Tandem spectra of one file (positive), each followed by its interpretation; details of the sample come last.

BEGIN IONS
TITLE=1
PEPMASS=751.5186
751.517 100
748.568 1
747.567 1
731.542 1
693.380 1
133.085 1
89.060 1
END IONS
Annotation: Ion formula C37H76NaO13+; adduct and structure open. Another ion of the same compound would help confirm this. RT 413 s.

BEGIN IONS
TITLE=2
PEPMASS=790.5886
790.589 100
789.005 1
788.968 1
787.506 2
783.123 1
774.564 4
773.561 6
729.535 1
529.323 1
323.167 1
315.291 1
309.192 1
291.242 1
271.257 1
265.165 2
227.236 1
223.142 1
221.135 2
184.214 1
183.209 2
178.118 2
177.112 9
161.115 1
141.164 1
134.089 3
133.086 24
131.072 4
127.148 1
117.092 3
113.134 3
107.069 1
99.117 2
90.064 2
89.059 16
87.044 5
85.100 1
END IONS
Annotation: Losses from the precursor: NH3 to 773.561. C39H84NO14+; most likely C39H80O14 as [M+NH4]+. No structure assigned. Class: Organooxygen compounds. Confidence 0.89. RT 413 s.
Structure candidates for C39H80O14 [M+NH4]+, most likely first: CCCCCCCCCCCCCOCCOCCOCCOCCOCCOCCOCCOCCOCCOCCOCCOCCOCCO 0.37; CC(C)CCCCCCCCCCOCCOCCOCCOCCOCCOCCOCCOCCOCCOCCOCCOCCOCCO 0.06; other 0.57

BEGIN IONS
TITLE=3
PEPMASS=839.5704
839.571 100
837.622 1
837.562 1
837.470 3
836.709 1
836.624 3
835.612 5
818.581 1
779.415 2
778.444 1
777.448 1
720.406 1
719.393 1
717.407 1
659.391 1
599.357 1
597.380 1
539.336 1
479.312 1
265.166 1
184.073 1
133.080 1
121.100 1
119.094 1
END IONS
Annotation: Ion formula probably C41H84NaO15+. Another ion of the same compound would help confirm this. RT 414 s.

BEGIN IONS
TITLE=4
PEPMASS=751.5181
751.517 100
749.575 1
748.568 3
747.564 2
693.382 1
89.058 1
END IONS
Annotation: Ion formula probably C37H76NaO13+. Another ion of the same compound would help confirm this. RT 414 s.

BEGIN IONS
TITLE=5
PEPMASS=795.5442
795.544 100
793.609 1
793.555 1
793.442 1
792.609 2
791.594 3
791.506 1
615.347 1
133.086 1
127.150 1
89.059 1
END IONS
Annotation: Ion formula probably C39H80NaO14+. Another ion of the same compound would help confirm this. RT 414 s.

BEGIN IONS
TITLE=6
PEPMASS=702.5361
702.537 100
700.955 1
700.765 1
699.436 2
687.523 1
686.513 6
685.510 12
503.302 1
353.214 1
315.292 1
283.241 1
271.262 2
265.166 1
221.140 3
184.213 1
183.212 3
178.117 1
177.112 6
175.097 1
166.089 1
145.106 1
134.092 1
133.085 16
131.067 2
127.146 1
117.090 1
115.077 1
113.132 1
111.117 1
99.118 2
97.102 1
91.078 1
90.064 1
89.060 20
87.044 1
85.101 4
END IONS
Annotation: Losses from the precursor: NH3 to 685.510. [M+NH4]+ of C35H72O12; a weak lead is CCCCCCCCCCCCCOCCOCCOCCOCCOCCOCCOCCOCCOCCOCCOCCO or something close to it. Class: Organooxygen compounds. Confidence 0.52. RT 415 s.
Structure candidates for C35H72O12 [M+NH4]+, most likely first: CCCCCCCCCCCCCOCCOCCOCCOCCOCCOCCOCCOCCOCCOCCOCCO 0.41; CC(C)CCCCCCCCCCOCCOCCOCCOCCOCCOCCOCCOCCOCCOCCOCCO 0.07; other 0.52

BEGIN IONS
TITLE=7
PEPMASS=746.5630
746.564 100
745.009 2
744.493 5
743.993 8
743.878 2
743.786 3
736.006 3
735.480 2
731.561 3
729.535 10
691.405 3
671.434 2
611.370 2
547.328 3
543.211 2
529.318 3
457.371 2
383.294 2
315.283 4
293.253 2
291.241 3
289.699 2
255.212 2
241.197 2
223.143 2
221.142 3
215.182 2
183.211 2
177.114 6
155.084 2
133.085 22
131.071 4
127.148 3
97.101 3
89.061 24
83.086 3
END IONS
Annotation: Losses from the precursor: NH3 to 729.535. Ion formula probably C37H80NO13+. RT 416 s.

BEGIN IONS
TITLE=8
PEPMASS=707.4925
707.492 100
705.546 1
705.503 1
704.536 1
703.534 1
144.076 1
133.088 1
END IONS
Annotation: Ion formula probably C35H72NaO12+. Another ion of the same compound would help confirm this. RT 417 s.

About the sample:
Sample origin: Homo sapiens
Acquired on: maXis
Preparation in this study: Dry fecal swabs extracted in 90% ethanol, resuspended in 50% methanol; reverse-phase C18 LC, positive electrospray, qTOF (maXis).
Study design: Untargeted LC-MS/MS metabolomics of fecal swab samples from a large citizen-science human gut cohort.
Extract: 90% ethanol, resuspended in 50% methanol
Clinical group: unhealthy (not otherwise specified)
Material: feces
Project: AmericanGut3K dataset
Tags: Fecal
Accession: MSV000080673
